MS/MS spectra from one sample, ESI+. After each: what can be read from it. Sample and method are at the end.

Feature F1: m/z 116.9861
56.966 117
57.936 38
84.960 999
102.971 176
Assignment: Reads as inorganic or metal-containing ion. (p = 0.80).

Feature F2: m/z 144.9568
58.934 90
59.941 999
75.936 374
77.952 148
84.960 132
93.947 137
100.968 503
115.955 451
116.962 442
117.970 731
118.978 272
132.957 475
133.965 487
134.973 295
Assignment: Reads as inorganic or metal-containing ion. (p = 0.80).

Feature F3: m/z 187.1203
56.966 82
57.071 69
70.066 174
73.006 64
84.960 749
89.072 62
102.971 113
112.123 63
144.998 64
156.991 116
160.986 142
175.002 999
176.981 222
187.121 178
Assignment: Fragments with one fitting formula: 89.072 C3H9N2O+, 70.066 C4H8N+, 57.071 C4H9+. Possible markers: 70.066 (proline immonium).

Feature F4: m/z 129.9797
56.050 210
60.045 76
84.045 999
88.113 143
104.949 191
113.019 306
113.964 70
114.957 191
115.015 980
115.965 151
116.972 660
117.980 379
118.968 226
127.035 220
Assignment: Reads as inorganic or metal-containing ion. (p = 0.80).

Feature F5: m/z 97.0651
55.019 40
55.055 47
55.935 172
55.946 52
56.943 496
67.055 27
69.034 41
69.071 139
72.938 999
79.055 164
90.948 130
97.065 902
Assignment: Best ion formula, uncertain: C6H9O+. This spectrum alone may not be enough to confirm it. Much of the strong signal is not assigned to this ion.

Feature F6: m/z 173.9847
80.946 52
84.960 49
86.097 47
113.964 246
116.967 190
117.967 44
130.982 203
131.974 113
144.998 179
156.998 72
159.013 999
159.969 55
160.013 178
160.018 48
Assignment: Reads as inorganic or metal-containing ion. (p = 0.80).

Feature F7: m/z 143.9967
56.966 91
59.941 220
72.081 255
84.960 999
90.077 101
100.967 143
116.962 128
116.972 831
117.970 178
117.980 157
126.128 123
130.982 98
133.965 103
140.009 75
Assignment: Not annotated.

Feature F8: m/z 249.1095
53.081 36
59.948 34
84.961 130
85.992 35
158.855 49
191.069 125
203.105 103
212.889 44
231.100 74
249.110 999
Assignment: Ion formula C12H18NaO4+; adduct and structure open. Another ion of the same compound would help confirm this.

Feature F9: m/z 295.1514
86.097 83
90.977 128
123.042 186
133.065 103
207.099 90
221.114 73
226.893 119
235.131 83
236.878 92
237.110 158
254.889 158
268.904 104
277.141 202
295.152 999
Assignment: Precursor loses C2H4O2 to 235.131. Fragments with one fitting formula: 86.097 C5H12N+. Possible markers: 86.097 (leucine or isoleucine immonium).

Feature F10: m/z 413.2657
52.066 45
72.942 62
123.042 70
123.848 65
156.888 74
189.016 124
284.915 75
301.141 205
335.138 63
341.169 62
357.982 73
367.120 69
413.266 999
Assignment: Tentatively Diisooctyl phthalate, CC(C)CCCCCOC(=O)c1ccccc1C(=O)OCCCCCC(C)C or a related isomer (C24H38O4, [M+Na]+).

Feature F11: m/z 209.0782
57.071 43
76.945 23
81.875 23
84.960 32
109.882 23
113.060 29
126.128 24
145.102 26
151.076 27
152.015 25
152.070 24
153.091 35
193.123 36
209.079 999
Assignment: Best ion formula, uncertain: C9H14NaO4+. Possibly formed in the source.

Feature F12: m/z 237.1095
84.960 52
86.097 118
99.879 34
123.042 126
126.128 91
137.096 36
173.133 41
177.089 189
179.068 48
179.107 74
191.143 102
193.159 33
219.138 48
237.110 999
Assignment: Precursor loses C2H4O2 to 177.089.

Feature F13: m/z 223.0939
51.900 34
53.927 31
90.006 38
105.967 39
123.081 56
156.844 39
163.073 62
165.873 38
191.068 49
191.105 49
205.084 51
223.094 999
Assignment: Best ion formula, uncertain: C10H16NaO4+.

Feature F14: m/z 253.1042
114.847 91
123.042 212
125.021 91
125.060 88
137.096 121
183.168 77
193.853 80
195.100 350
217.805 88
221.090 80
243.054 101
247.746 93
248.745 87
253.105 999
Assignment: Fragments with one fitting formula: 125.060 C7H9O2+.

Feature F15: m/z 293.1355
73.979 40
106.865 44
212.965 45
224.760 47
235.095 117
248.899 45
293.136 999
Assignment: Best ion formula, uncertain: C14H22NaO5+.

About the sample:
Mass spectrometer: Q Exactive
Preparation in this study: Chemical standards in a 96-well plate analysed by LC-MS/MS on a Q Exactive, positive mode.
Sample: method: positive mode, Q Exactive; run type: standard; material: chemical standard
Project: MSMS-Chooser - GNPS00004
MassIVE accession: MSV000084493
